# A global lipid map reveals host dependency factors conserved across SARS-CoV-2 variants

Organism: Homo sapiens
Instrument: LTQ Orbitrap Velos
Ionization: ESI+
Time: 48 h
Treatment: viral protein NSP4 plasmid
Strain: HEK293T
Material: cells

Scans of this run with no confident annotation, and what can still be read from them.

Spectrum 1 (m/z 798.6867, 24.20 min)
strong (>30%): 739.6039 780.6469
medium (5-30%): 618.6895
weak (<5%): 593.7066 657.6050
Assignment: Tentative composition C47H92NO8+. This scan alone may not settle the call.

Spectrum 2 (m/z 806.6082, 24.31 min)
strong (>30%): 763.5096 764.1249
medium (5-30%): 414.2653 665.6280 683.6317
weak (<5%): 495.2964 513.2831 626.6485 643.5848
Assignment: Tentative composition C45H86NNaO7P+. This ion alone may not settle the call. Some main peaks are unassigned, so the spectrum may be mixed.

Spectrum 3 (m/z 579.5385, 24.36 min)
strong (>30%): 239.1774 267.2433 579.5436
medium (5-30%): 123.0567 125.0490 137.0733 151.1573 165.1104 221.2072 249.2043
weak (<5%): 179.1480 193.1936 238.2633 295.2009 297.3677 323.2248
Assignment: Composition C37H71O4+; not identified further. This scan alone may not settle the call.
